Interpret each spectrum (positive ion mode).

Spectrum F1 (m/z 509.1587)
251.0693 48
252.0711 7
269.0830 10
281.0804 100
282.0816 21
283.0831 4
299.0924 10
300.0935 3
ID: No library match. Candidate ion formulas, none certain: C23H29N2O9S+, score 0.18. Eluted at 5.8 min.

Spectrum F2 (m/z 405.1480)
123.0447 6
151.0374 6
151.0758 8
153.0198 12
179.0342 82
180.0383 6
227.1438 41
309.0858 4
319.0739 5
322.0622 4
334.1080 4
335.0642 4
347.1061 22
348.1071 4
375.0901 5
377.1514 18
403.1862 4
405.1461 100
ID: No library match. No formula scored well. Fragments with one fitting formula: 151.0758 C9H11O2+, 123.0447 C7H7O2+. Eluted at 6.4 min.

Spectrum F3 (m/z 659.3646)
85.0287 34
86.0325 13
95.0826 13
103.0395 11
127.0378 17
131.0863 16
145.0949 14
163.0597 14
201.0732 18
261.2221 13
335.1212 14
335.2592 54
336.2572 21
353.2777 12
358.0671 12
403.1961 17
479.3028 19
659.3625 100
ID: Ion formula C33H55O13+; adduct and structure open. This scan alone may not settle the call. Eluted at 6.3 min.

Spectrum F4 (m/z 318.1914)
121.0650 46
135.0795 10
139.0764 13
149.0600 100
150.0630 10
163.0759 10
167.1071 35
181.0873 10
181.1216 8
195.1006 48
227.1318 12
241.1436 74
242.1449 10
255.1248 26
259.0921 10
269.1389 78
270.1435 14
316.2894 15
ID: Ion C15H28NO6+, likely [M+NH4]+ of C15H24O6; structure open. This scan alone may not settle the call. Eluted at 5.8 min.
Fragment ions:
- 269.1389 = C14H21O5+ loss of CH7NO
- 241.1436 = C13H21O4+ loss of C2H7NO2
- 181.1216 = C11H17O2+
- 167.1071 = C10H15O2+
- 163.0759 = C10H11O2+
- 149.0600 = C9H9O2+
- 139.0764 = C8H11O2+
- 135.0795 = C9H11O+
- 121.0650 = C8H9O+

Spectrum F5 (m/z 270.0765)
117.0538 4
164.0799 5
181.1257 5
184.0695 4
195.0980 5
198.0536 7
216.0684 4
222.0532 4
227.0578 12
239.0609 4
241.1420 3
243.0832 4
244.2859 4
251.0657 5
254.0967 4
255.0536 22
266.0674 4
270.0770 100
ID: Best ion formula, uncertain: C15H12NO4+. Eluted at 6.1 min.

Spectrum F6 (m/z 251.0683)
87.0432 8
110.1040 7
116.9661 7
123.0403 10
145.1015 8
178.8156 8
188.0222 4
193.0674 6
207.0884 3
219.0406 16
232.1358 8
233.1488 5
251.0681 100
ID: Ion formula C14H12NaO3+; adduct and structure open. This ion alone may not settle the call. Eluted at 6.0 min.

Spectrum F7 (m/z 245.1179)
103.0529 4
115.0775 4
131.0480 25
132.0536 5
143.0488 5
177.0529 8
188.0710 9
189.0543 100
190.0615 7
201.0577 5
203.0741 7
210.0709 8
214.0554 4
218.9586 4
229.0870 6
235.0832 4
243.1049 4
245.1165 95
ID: [M+H]+ of C15H16O3; a weak lead is Osthole, COc1ccc2ccc(=O)oc2c1CC=C(C)C or something close to it. Likely class: Coumarins and derivatives. Eluted at 5.8 min.
Fragment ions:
- 245.1165 = C15H17O3+ precursor
- 189.0543 = C11H9O3+ loss of C4H8
- 143.0488 = C10H7O+
Structure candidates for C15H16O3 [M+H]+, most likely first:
- 49% Osthole, COc1ccc2ccc(=O)oc2c1CC=C(C)C
- 6% 7-methoxy-8-pent-2-enylchromen-2-one, CCC=CCc1c(OC)ccc2ccc(=O)oc12
- 3% 7-methoxy-8-(3-methylbut-3-enyl)chromen-2-one, C=C(C)CCc1c(OC)ccc2ccc(=O)oc12
- 42% other

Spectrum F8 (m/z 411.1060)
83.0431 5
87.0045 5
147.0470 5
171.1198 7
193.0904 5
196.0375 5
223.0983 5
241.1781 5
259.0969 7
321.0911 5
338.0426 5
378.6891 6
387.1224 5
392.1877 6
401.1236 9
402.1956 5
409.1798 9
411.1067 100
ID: Best ion formula, uncertain: C20H20NaO8+. This scan alone may not settle the call. Eluted at 5.9 min.

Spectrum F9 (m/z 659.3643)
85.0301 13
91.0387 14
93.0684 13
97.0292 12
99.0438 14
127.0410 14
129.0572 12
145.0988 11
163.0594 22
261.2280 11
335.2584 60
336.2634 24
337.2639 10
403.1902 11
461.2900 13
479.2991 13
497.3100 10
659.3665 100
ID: Best ion formula, uncertain: C33H55O13+. Eluted at 6.2 min.
Fragment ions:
- 659.3665 = C33H55O13+ precursor
- 497.3100 = C27H45O8+
- 479.2991 = C27H43O7+
- 461.2900 = C27H41O6+
- 335.2584 = C21H35O3+
- 163.0594 = C6H11O5+
- 99.0438 = C5H7O2+
- 97.0292 = C5H5O2+
- 91.0387 = C3H7O3+

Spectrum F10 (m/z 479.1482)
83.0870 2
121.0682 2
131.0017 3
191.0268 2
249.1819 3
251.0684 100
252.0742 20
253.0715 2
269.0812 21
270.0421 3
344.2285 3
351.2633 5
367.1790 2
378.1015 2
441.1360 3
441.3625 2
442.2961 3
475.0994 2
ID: Best ion formula, uncertain: C28H24NaO6+. This ion alone may not settle the call. Eluted at 6.1 min.
Fragment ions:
- 269.0812 = C16H13O4+
- 251.0684 = C14H12NaO3+

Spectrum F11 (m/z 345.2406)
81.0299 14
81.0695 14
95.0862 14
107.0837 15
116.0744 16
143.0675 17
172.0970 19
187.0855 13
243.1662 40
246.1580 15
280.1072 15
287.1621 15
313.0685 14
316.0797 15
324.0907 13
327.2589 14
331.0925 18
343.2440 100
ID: Best ion formula, uncertain: C20H34NaO3+. This scan alone may not settle the call. Much of the strong signal is not assigned to this ion. Eluted at 6.3 min.

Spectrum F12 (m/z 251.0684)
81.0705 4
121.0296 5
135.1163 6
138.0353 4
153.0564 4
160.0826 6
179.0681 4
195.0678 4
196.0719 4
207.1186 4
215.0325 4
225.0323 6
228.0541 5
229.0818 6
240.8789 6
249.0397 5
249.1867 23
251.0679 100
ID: Ion formula C14H12NaO3+; adduct and structure open. This ion alone may not settle the call. Eluted at 5.9 min.

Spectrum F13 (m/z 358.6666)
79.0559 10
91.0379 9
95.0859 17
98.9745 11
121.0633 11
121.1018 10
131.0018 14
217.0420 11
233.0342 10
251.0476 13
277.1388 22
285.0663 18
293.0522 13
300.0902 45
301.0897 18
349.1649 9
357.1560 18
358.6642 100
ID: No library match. No formula scored well. Fragments with one fitting formula: 121.1018 C9H13+, 95.0859 C7H11+. Eluted at 6.4 min.

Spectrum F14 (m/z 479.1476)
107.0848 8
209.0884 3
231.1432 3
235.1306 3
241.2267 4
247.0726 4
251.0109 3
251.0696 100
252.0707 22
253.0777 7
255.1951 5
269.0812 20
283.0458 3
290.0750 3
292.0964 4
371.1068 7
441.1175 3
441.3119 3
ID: Ion formula C28H24NaO6+; adduct and structure open. This scan alone may not settle the call. Eluted at 6.1 min.
Fragment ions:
- 371.1068 = C27H15O2+
- 269.0812 = C16H13O4+
- 251.0696 = C16H11O3+
- 107.0848 = C8H11+

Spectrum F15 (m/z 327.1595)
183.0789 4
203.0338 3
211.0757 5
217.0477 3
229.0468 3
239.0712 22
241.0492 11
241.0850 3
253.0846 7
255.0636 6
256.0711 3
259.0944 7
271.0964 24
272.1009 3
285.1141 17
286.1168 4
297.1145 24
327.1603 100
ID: Ion formula C20H23O4+; adduct and structure open. This scan alone may not settle the call. Eluted at 5.9 min.

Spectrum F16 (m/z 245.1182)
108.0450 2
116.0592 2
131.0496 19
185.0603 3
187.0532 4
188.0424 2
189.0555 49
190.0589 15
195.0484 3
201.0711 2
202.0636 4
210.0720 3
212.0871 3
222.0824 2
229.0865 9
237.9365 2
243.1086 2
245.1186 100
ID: Ion C15H17O3+, likely [M+H]+ of C15H16O3; structure open. Likely class: Coumarins and derivatives. Eluted at 5.9 min.
Fragment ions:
- 245.1186 = C15H17O3+ precursor
- 229.0865 = C14H13O3+ loss of CH4
- 189.0555 = C11H9O3+ loss of C4H8
- 185.0603 = C12H9O2+ loss of C3H8O
- 131.0496 = C9H7O+
Structure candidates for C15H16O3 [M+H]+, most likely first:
- 34% Osthole, COc1ccc2ccc(=O)oc2c1CC=C(C)C
- 5% 7-methoxy-8-(3-methylbut-3-enyl)chromen-2-one, C=C(C)CCc1c(OC)ccc2ccc(=O)oc12
- 3% 7-methoxy-8-pent-2-enylchromen-2-one, CCC=CCc1c(OC)ccc2ccc(=O)oc12
- 58% other

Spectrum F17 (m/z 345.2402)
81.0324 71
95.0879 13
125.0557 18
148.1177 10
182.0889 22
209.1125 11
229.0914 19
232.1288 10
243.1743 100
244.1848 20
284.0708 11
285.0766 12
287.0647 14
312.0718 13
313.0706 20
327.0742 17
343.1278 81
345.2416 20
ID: Best ion formula, uncertain: C20H34NaO3+. This scan alone may not settle the call. Much of the strong signal is not assigned to this ion. Eluted at 5.8 min.

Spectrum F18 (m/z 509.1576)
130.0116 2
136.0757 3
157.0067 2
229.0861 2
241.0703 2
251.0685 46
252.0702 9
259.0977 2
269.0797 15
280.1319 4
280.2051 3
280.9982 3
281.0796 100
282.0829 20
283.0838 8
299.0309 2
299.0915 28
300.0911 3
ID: Ion C29H26NaO7+, likely [M+Na]+ of C29H26O7; structure open. This scan alone may not settle the call. Eluted at 6.3 min.
Fragment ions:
- 299.0915 = C17H15O5+
- 281.0796 = C15H14NaO4+
- 251.0685 = C14H12NaO3+

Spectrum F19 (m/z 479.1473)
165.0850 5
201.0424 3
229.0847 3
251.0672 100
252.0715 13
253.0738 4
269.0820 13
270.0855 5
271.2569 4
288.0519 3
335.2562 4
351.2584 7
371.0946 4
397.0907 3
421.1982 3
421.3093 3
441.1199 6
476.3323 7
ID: Best ion formula, uncertain: C28H24NaO6+. This scan alone may not settle the call. Eluted at 6.3 min.
Fragment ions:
- 269.0820 = C16H13O4+
- 251.0672 = C14H12NaO3+

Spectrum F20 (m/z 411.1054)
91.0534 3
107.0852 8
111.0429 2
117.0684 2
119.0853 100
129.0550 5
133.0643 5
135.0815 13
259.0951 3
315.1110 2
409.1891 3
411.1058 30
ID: Best ion formula, uncertain: C20H20NaO8+. This scan alone may not settle the call. Eluted at 6.0 min.
Fragment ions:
- 411.1058 = C20H20NaO8+ precursor
- 135.0815 = C9H11O+
- 133.0643 = C9H9O+
- 129.0550 = C6H9O3+
- 119.0853 = C9H11+
- 107.0852 = C8H11+

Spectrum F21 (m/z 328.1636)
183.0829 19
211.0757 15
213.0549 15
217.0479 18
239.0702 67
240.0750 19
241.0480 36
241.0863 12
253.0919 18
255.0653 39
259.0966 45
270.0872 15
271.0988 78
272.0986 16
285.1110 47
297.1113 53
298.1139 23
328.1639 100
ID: Reads as calcium adduct ion (CaC15H30NO2S+). Eluted at 5.8 min.

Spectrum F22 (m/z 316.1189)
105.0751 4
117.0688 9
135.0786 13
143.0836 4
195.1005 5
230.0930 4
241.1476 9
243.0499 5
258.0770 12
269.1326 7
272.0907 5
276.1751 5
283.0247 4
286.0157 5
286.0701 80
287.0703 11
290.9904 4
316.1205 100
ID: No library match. Candidate ion formulas, none certain: C17H18NO5+, score 0.15. Eluted at 6.0 min.

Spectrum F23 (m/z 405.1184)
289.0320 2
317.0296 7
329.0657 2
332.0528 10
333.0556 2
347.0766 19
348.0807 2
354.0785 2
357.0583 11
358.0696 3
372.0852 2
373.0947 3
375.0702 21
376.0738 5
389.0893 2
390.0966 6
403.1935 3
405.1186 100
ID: [M+H]+ of C20H20O9; a weak lead is 5,7-Dihydroxy-3,6,8,3',4'-pentamethoxyflavone, COc1ccc(-c2oc3c(OC)c(O)c(OC)c(O)c3c(=O)c2OC)cc1OC or something close to it. Likely class: Flavonoids. Eluted at 5.9 min.
Fragment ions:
- 405.1186 = C20H21O9+ precursor
- 375.0702 = C18H15O9+ loss of C2H6
- 358.0696 = C18H14O8+•
- 347.0766 = C17H15O8+ loss of C3H6O
- 332.0528 = C16H12O8+•
- 329.0657 = C17H13O7+ loss of C3H8O2
- 317.0296 = C15H9O8+ loss of C5H12O
Structure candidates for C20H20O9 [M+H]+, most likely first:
- 16% COc1ccc(-c2oc3c(OC)c(OC)c(O)c(O)c3c(=O)c2OC)cc1OC
- 11% 5,7-Dihydroxy-3,6,8,3',4'-pentamethoxyflavone, COc1ccc(-c2oc3c(OC)c(O)c(OC)c(O)c3c(=O)c2OC)cc1OC
- 4% 3,5-dihydroxy-6,7,8,3',4'-pentamethoxyflavone, COc1ccc(-c2oc3c(OC)c(OC)c(OC)c(O)c3c(=O)c2O)cc1OC
- 69% other

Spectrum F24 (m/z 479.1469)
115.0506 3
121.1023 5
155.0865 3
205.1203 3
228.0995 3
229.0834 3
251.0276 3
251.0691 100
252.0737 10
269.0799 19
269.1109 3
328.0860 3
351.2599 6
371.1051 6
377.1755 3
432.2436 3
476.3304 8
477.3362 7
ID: Ion formula C28H24NaO6+; adduct and structure open. This scan alone may not settle the call. Eluted at 6.3 min.

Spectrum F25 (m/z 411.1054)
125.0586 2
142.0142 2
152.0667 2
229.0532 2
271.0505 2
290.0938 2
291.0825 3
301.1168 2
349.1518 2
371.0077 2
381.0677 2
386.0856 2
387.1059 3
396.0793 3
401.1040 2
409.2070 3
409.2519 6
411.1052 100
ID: Best ion formula, uncertain: C20H20NaO8+. This scan alone may not settle the call. Eluted at 6.0 min.

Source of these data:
Species: Citrus sinensis
MS platform: maXis 4G
Preparation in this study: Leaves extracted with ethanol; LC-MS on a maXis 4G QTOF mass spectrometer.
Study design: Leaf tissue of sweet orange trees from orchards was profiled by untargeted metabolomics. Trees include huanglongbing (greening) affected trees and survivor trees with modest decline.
Extract: ethanol
Method: maXis 4G LC-MS
Material: leaf
Dataset: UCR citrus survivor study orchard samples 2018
